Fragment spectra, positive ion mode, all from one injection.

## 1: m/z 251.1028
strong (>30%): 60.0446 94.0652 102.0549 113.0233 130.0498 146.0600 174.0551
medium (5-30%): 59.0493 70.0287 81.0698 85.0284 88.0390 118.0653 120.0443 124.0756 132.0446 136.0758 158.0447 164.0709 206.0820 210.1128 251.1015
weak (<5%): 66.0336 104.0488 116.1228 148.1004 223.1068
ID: [M+H]+ of C12H14N2O4; a weak lead is methyl 4-(2-aminophenyl)-2-formamido-4-oxobutanoate, COC(=O)C(CC(=O)c1ccccc1N)NC=O or something close to it. Likely class: Carboxylic acids and derivatives. Confidence 0.51. It comes off at 4.5 min.
Peak assignments: 251.1015 precursor | 223.1068 C11H15N2O3+ (loss of CO) | 206.0820 C11H12NO3+ (loss of CH3NO) | 174.0551 C10H8NO2+ (loss of C2H7NO2) | 164.0709 C9H10NO2+ (loss of C3H5NO2) | 158.0447 C6H8NO4+ (loss of C6H7N) | 146.0600 C9H8NO+ | 136.0758 C8H10NO+ | 132.0446 C8H6NO+ | 130.0498 C5H8NO3+ | 124.0756 C7H10NO+ | 120.0443 C7H6NO+ | 118.0653 C8H8N+ | 113.0233 C5H5O3+ | 104.0488 C7H6N+ | 102.0549 C4H8NO2+ | 94.0652 C6H8N+ | 88.0390 C3H6NO2+ | 85.0284 C4H5O2+ | 81.0698 C6H9+ | 70.0287 C3H4NO+ | 60.0446 C2H6NO+ | 59.0493 C3H7O+
Chance of each structure for C12H14N2O4 [M+H]+: methyl 4-(2-aminophenyl)-2-formamido-4-oxobutanoate, COC(=O)C(CC(=O)c1ccccc1N)NC=O: 34% | something else: 66%

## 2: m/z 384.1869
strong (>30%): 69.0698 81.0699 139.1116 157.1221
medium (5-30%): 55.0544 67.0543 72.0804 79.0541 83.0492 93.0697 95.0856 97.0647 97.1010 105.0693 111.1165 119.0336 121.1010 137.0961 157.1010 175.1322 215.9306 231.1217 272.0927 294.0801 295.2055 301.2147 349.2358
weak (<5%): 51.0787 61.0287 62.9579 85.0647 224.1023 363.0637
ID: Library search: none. Tentative formulas, best first: C15H30NO10+ (score 0.69, explains 90%). Under C15H30NO10+: peaks explained: 231.1217 C11H19O5+, 175.1322 C9H19O3+, 157.1221 C9H17O2+, 157.1010 C12H13+, 139.1116 C9H15O+, 137.0961 C9H13O+, 121.1010 C9H13+, 119.0336 C4H7O4+, 111.1165 C8H15+, 105.0693 C8H9+, 97.1010 C7H13+, 97.0647 C6H9O+, 95.0856 C7H11+, 93.0697 C7H9+, 85.0647 C5H9O+, 83.0492 C5H7O+, 81.0699 C6H9+, 79.0541 C6H7+, 69.0698 C5H9+, 67.0543 C5H7+, 61.0287 C2H5O2+, 55.0544 C4H7+. It comes off at 4.4 min.

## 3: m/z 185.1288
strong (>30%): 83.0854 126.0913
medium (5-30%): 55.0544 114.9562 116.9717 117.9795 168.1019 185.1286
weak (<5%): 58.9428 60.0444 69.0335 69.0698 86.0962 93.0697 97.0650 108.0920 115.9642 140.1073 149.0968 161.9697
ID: C9H17N2O2+; most likely C9H16N2O2 as [M+H]+. No structure assigned. Confidence 0.74. It comes off at 3.8 min.
Peak assignments: 185.1286 precursor | 168.1019 C9H14NO2+ (loss of NH3) | 126.0913 C7H12NO+ (loss of C2H5NO) | 83.0854 C6H11+ | 55.0544 C4H7+

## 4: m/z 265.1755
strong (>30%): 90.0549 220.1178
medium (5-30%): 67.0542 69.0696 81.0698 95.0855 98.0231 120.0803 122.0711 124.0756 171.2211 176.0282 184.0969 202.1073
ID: C11H25N2O5+; most likely C11H21NO5 as [M+NH4]+. No structure assigned. Likely class: Carboxylic acids and derivatives. Confidence 0.82. It comes off at 2.2 min.
Peak assignments: 220.1178 C9H18NO5+ (loss of C2H7N) | 202.1073 C9H16NO4+ (loss of C2H9NO) | 184.0969 C9H14NO3+ (loss of C2H11NO2) | 124.0756 C7H10NO+ | 120.0803 C8H10N+ | 98.0231 C4H4NO2+ | 95.0855 C7H11+ | 90.0549 C3H8NO2+ | 81.0698 C6H9+ | 69.0696 C5H9+ | 67.0542 C5H7+
Chance of each structure for C11H21NO5 [M+NH4]+: CCOC(=O)CCNC(=O)C(O)C(C)(C)CO: 17% | CCOCC(C)(C)C(O)C(=O)NCCC(=O)O: 4% | something else: 79%

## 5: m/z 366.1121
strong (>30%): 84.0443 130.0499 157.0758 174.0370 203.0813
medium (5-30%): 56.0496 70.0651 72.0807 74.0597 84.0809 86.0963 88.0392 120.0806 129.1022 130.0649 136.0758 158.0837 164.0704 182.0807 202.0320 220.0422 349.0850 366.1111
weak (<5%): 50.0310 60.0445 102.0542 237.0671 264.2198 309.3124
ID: Best ion formula, uncertain: C16H20N3O5S+. Confidence 0.66. It comes off at 3.4 min.
Peak assignments: 366.1111 precursor | 349.0850 C16H17N2O5S+ (loss of NH3) | 220.0422 C11H10NO2S+ | 203.0813 C11H11N2O2+ | 202.0320 C11H8NOS+ | 182.0807 C9H12NO3+ | 174.0370 C10H8NS+ | 164.0704 C9H10NO2+ | 158.0837 C10H10N2+• | 157.0758 C10H9N2+ | 136.0758 C8H10NO+ | 130.0649 C9H8N+ | 130.0499 C5H8NO3+ | 129.1022 C6H13N2O+ | 120.0806 C8H10N+ | 88.0392 C3H6NO2+ | 86.0963 C5H12N+ | 84.0809 C5H10N+ | 84.0443 C4H6NO+ | 74.0597 C3H8NO+ | 72.0807 C4H10N+ | 70.0651 C4H8N+ | 56.0496 C3H6N+
Chance of each structure for C16H19N3O5S [M+H]+: CC(=O)NC(CSC(c1c[nH]c2ccccc12)C(N)C(=O)O)C(=O)O (in silico): 17% | something else: 83%

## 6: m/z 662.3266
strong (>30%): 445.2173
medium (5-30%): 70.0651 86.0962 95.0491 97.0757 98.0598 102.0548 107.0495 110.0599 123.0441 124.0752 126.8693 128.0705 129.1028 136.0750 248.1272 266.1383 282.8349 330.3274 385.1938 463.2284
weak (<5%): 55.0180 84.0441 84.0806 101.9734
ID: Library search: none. No formula scored well. Small ions: 129.1028 C6H13N2O+, 123.0441 C7H7O2+, 107.0495 C7H7O+, 102.0548 C4H8NO2+, 97.0757 C5H9N2+, 86.0962 C5H12N+, 70.0651 C4H8N+. It comes off at 3.2 min.

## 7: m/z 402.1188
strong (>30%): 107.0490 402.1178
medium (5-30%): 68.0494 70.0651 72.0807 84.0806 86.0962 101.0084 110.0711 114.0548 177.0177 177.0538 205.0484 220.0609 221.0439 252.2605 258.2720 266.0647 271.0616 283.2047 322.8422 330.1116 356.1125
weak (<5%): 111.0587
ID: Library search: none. No formula scored well. Losses from the precursor: CH2O2 to 356.1125. Small ions: 114.0548 C5H8NO2+, 86.0962 C5H12N+, 84.0806 C5H10N+, 72.0807 C4H10N+, 70.0651 C4H8N+, 68.0494 C4H6N+. Often a marker: 86.0962 (leucine or isoleucine immonium), 84.0806 (lysine or pipecolate immonium), 70.0651 (proline immonium); isomers are possible. It comes off at 3.8 min.

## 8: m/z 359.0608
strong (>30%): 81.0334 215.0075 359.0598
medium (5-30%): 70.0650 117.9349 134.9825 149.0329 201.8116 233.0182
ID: [M+Na]+ of C11H17N2O8P; a weak lead is COP(=O)(O)OCC1OC(n2cc(C)c(=O)[nH]c2=O)CC1O or something close to it. Confidence 0.52. It comes off at 1.6 min.
Peak assignments: 359.0598 precursor | 134.9825 CH5NaO4P+ | 81.0334 C5H5O+ | 70.0650 C4H8N+
Chance of each structure for C11H17N2O8P [M+Na]+: COP(=O)(O)OCC1OC(n2cc(C)c(=O)[nH]c2=O)CC1O: 21% | Cc1cn(C2CC(O)C(COCP(=O)(O)O)O2)c(=O)[nH]c1=O: 8% | Cc1cn(C2CC(O)C(C)(OCP(=O)(O)O)O2)c(=O)[nH]c1=O: 4% | something else: 67%

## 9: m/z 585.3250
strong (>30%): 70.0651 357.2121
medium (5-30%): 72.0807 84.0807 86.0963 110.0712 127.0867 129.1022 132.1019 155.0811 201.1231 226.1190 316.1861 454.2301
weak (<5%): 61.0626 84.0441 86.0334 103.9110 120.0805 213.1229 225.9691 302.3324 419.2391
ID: C26H45N6O9+; most likely C26H44N6O9 as [M+H]+. No structure assigned. Likely class: Polypeptides. Confidence 0.89. It comes off at 4.2 min.
Peak assignments: 454.2301 C20H32N5O7+ | 316.1861 C14H26N3O5+ | 226.1190 C10H16N3O3+ | 201.1231 C9H17N2O3+ | 155.0811 C7H11N2O2+ | 132.1019 C6H14NO2+ | 129.1022 C6H13N2O+ | 127.0867 C6H11N2O+ | 120.0805 C8H10N+ | 110.0712 C5H8N3+ | 86.0963 C5H12N+ | 84.0807 C5H10N+ | 72.0807 C4H10N+ | 70.0651 C4H8N+

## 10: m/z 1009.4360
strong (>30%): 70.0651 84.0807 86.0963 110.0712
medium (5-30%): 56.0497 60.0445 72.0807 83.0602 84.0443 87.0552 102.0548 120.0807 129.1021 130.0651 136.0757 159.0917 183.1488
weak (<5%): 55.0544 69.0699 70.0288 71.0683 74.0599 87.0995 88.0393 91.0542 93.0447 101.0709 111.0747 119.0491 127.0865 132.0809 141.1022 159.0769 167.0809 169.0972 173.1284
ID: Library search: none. No formula scored well. Small ions: 159.0917 C10H11N2+, 130.0651 C9H8N+, 120.0807 C8H10N+, 102.0548 C4H8NO2+, 87.0552 C3H7N2O+, 86.0963 C5H12N+, 84.0807 C5H10N+, 84.0443 C4H6NO+, 83.0602 C4H7N2+, 72.0807 C4H10N+, 70.0651 C4H8N+, 60.0445 C2H6NO+, 56.0497 C3H6N+. Often a marker: 86.0963 (leucine or isoleucine immonium), 84.0807 (lysine or pipecolate immonium), 84.0443 (glutamate or glutamine fragment); isomers are possible. It comes off at 4.9 min.

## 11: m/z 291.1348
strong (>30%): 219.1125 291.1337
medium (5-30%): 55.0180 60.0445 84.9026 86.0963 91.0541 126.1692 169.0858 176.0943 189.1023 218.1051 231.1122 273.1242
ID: Best ion formula, uncertain: C15H19N2O4+. Confidence 0.66. It comes off at 4.1 min.
Peak assignments: 291.1337 precursor | 273.1242 C15H17N2O3+ (loss of H2O) | 231.1122 C13H15N2O2+ (loss of C2H4O2) | 219.1125 C12H15N2O2+ (loss of C3H4O2) | 218.1051 C12H14N2O2+• | 189.1023 C11H13N2O+ | 176.0943 C10H12N2O+• | 169.0858 C9H13O3+ | 91.0541 C7H7+ | 86.0963 C5H12N+ | 60.0445 C2H6NO+ | 55.0180 C3H3O+
Chance of each structure for C15H18N2O4 [M+H]+: CCCCc1nc2cc3c(cc2n1CCC(=O)O)OCO3: 10% | something else: 90%

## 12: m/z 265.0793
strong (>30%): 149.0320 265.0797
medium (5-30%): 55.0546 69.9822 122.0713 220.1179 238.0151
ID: Best ion formula, uncertain: C10H14N2NaO5+. Confidence 0.62. It comes off at 1.7 min.
Peak assignments: 265.0797 precursor | 149.0320 C5H6N2NaO2+ | 55.0546 C4H7+
Chance of each structure for C10H14N2O5 [M+Na]+: Thymidine, Cc1cn(C2CC(O)C(CO)O2)c(=O)[nH]c1=O: 30% | something else: 70%

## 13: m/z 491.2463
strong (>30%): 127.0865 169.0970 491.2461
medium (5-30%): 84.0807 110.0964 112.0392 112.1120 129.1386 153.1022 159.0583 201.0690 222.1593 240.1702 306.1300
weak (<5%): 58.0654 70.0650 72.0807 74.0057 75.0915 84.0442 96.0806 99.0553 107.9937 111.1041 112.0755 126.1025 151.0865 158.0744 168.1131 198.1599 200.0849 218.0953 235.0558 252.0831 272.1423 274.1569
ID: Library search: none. No formula scored well. Small ions: 129.1386 C7H17N2+, 112.1120 C7H14N+, 112.0392 C5H6NO2+, 110.0964 C7H12N+, 99.0553 C4H7N2O+, 96.0806 C6H10N+, 84.0807 C5H10N+, 75.0915 C3H11N2+, 72.0807 C4H10N+, 70.0650 C4H8N+, 58.0654 C3H8N+. Often a marker: 84.0807 (lysine or pipecolate immonium); isomers are possible. It comes off at 1.1 min.

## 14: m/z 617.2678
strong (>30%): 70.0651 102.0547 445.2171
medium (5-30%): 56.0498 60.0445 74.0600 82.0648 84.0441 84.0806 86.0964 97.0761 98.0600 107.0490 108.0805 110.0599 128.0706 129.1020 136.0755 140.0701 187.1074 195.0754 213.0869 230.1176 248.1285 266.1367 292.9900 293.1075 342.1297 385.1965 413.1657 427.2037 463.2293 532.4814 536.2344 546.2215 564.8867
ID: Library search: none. Tentative formulas, best first: C26H41N4O13+ (score 0.18, explains 100%). Small ions: 128.0706 C6H10NO2+, 108.0805 C7H10N+, 102.0547 C4H8NO2+, 97.0761 C5H9N2+, 86.0964 C5H12N+, 84.0806 C5H10N+, 84.0441 C4H6NO+, 82.0648 C5H8N+, 74.0600 C3H8NO+, 70.0651 C4H8N+, 60.0445 C2H6NO+, 56.0498 C3H6N+. Often a marker: 84.0806 (lysine or pipecolate immonium), 84.0441 (glutamate or glutamine fragment), 70.0651 (proline immonium); isomers are possible. It comes off at 3.2 min.

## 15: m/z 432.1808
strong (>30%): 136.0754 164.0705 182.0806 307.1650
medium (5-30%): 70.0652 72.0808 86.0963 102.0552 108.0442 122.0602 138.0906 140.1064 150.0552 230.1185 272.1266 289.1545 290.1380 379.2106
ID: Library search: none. Tentative formulas, best first: C18H30N3O7S+ (score 0.15, explains 97%). Small ions: 122.0602 C7H8NO+, 102.0552 C4H8NO2+, 86.0963 C5H12N+, 72.0808 C4H10N+, 70.0652 C4H8N+. Often a marker: 86.0963 (leucine or isoleucine immonium), 70.0652 (proline immonium); isomers are possible. It comes off at 3.8 min.

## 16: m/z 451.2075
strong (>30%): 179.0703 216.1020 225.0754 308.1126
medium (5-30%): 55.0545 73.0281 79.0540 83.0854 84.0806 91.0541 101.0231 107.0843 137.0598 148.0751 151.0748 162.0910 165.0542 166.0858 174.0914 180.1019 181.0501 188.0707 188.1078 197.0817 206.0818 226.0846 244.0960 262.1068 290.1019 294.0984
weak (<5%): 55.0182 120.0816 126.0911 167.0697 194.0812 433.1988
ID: Best ion formula, uncertain: C22H31N2O8+. Confidence 0.55. It comes off at 4.8 min.
Peak assignments: 433.1988 C22H29N2O7+ (loss of H2O) | 308.1126 C15H18NO6+ | 294.0984 C14H16NO6+ | 290.1019 C15H16NO5+ | 262.1068 C14H16NO4+ | 244.0960 C14H14NO3+ | 225.0754 C11H13O5+ | 216.1020 C13H14NO2+ | 206.0818 C11H12NO3+ | 197.0817 C10H13O4+ | 194.0812 C10H12NO3+ | 188.1078 C12H14NO+ | 188.0707 C11H10NO2+ | 181.0501 C9H9O4+ | 180.1019 C10H14NO2+ | 179.0703 C10H11O3+ | 174.0914 C11H12NO+ | 167.0697 C9H11O3+ | 166.0858 C9H12NO2+ | 165.0542 C9H9O3+ | 162.0910 C10H12NO+ | 151.0748 C9H11O2+ | 148.0751 C9H10NO+ | 137.0598 C8H9O2+ | 126.0911 C7H12NO+ | 120.0816 C8H10N+ | 101.0231 C4H5O3+ | 91.0541 C7H7+ | 84.0806 C5H10N+ | 83.0854 C6H11+ | 79.0540 C6H7+ | 73.0281 C3H5O2+ | 55.0545 C4H7+ | 55.0182 C3H3O+

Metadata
Organism: Mus musculus
Instrument: Q Exactive
Data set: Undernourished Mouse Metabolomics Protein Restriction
